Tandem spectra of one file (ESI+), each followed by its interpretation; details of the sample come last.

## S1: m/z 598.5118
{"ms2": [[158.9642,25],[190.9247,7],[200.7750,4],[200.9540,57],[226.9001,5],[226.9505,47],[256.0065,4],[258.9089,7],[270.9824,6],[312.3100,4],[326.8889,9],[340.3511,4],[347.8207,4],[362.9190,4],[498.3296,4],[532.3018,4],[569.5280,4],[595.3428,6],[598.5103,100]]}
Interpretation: Reads as inorganic or metal-containing ion. RT = 568 s

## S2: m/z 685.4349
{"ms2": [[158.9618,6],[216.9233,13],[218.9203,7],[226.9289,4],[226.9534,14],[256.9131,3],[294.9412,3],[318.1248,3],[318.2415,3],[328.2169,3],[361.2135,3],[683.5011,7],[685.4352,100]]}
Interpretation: Composition C42H63NaO4P+; not identified further. Another ion of the same compound would help confirm this. RT = 587 s

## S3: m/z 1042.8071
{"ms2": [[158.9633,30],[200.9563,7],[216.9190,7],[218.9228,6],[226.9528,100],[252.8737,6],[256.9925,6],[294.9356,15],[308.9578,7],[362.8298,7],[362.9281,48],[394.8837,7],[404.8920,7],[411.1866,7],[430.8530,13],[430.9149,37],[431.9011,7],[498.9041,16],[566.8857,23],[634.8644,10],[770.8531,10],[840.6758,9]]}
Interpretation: Probably not a sample metabolite as such: salt cluster ion, C15H11O26F6Na14+. RT = 586 s

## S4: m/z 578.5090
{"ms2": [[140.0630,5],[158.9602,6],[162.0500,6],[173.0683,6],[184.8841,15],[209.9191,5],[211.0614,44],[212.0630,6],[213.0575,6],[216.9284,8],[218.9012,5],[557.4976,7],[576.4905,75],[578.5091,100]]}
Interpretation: Tentative composition C34H69NNaO4+. Another ion of the same compound would help confirm this. RT = 544 s

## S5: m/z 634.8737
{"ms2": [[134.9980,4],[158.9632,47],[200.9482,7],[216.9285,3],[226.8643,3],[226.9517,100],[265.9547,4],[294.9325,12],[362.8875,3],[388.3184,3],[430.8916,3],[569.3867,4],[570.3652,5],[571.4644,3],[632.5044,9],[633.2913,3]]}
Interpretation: Reads as inorganic or metal-containing ion. RT = 569 s

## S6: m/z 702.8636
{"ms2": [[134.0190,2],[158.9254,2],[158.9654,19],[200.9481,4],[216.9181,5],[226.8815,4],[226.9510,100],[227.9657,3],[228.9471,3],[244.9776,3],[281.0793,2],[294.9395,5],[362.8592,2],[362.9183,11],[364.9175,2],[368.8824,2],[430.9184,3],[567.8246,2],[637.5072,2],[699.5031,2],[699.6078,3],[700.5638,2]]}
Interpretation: Probably not a sample metabolite as such: salt cluster ion, C10O10F15Na6+. RT = 570 s

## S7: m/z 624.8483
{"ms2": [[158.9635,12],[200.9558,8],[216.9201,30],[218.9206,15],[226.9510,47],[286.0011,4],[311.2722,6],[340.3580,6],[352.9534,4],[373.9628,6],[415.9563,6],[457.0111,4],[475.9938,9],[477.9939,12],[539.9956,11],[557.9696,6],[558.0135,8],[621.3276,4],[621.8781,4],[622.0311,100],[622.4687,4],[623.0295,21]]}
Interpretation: Reads as inorganic or metal-containing ion. This scan alone may not settle the call. RT = 578 s

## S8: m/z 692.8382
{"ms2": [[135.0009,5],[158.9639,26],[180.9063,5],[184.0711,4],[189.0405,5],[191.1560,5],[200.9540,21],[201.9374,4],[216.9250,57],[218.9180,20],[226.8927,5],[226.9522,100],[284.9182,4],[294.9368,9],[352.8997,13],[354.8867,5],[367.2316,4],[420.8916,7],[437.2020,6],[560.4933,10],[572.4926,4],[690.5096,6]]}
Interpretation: Reads as inorganic or metal-containing ion. RT = 574 s

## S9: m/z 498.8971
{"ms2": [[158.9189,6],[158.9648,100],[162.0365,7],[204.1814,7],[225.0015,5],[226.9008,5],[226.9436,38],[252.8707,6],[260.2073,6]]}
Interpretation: Reads as inorganic or metal-containing ion. This scan alone may not settle the call. RT = 556 s

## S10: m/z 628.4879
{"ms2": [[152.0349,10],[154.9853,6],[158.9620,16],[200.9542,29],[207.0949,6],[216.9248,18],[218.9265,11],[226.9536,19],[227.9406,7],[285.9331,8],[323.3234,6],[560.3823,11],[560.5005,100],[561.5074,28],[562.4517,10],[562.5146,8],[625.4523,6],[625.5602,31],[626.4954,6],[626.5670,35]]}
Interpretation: Tentative composition C37H67NNaO5+. Another ion of the same compound would help confirm this. Much of the strong signal is not assigned to this ion. RT = 566 s

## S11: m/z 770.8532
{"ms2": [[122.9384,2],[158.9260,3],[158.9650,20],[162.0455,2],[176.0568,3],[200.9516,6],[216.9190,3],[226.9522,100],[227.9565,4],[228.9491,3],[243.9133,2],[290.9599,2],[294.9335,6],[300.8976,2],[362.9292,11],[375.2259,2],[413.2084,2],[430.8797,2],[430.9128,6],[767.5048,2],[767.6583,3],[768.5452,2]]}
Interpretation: Probably not a sample metabolite as such: salt cluster ion, C11H7O18F6Na10+. RT = 583 s

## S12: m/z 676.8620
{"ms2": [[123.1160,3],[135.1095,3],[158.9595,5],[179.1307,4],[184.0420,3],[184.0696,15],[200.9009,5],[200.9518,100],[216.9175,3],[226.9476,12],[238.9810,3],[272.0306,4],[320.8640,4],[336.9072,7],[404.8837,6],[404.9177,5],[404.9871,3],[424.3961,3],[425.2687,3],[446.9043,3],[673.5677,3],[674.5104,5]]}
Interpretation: Reads as inorganic or metal-containing ion. RT = 546 s

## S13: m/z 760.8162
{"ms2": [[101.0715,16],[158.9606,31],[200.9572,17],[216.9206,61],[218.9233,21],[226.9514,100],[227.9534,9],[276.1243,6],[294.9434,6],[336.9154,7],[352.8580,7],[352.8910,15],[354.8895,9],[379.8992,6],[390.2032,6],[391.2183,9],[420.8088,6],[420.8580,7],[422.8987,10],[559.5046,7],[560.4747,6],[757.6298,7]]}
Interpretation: Probably not a sample metabolite as such: salt cluster ion, C10H10O20ClNa12+. RT = 589 s

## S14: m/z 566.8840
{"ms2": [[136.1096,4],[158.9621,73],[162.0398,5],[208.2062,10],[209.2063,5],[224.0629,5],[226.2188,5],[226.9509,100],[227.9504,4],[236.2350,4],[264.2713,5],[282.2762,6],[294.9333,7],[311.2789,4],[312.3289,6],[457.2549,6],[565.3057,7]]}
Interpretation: Reads as inorganic or metal-containing ion. RT = 569 s

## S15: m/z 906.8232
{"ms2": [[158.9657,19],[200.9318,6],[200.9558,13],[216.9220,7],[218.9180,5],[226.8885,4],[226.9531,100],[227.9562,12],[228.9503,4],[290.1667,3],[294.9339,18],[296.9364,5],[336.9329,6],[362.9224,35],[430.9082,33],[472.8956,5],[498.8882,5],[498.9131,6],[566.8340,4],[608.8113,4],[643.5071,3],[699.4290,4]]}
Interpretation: Probably not a sample metabolite as such: salt cluster ion, C13H13O26Na14+. RT = 580 s

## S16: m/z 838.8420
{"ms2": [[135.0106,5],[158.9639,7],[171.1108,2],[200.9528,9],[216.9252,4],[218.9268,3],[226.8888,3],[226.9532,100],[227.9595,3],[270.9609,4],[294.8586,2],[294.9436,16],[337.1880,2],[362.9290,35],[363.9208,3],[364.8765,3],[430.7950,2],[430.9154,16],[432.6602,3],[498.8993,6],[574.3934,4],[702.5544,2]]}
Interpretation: Probably not a sample metabolite as such: salt cluster ion, C12H8O20F6Na11+. RT = 573 s

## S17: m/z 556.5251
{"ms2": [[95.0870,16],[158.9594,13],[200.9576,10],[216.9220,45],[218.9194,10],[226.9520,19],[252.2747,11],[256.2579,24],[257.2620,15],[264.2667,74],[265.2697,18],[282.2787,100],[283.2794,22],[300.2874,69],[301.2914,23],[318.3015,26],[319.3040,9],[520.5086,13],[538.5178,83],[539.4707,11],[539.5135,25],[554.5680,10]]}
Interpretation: Probably Cer 34:0;O3, C34H69NO4, as [M+H]+. RT = 543 s.
Peak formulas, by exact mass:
  95.0870 C7H11+
  264.2667 C18H34N+
  282.2787 C18H36NO+
  300.2874 C18H38NO2+
  318.3015 C18H40NO3+
  520.5086 C34H66NO2+
  538.5178 C34H68NO3+

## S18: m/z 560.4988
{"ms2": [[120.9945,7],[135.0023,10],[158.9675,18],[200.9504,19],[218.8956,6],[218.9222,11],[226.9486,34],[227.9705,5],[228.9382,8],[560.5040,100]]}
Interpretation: Reads as inorganic or metal-containing ion. RT = 571 s

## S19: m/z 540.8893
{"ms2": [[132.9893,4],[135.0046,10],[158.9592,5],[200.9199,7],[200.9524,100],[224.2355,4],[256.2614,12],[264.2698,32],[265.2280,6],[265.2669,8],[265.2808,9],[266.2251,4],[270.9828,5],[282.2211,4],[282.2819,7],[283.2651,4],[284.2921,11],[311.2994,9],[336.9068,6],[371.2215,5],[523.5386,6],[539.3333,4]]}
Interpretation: Reads as inorganic or metal-containing ion. This scan alone may not settle the call. RT = 573 s

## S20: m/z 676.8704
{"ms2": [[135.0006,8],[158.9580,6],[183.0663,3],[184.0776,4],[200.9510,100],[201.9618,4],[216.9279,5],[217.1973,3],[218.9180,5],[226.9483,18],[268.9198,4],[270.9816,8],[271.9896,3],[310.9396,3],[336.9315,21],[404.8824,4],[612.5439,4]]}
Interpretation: Reads as inorganic or metal-containing ion. RT = 584 s

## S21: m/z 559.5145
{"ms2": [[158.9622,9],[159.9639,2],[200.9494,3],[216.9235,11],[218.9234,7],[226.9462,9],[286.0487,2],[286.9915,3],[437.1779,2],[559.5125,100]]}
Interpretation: Reads as inorganic or metal-containing ion. RT = 591 s

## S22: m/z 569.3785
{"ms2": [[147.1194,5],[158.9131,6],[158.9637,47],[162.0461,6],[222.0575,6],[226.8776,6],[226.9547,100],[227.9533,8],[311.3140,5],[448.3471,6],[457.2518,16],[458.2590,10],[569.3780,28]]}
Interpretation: Tentative composition C33H54NaO6+. Another ion of the same compound would help confirm this. Much of the strong signal is not assigned to this ion. RT = 564 s

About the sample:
Source given for the study: animalia
MS platform: maXis
Preparation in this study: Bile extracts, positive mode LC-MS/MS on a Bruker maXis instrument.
Method: positive mode LC-MS/MS, maXis
Material: bile
Dataset: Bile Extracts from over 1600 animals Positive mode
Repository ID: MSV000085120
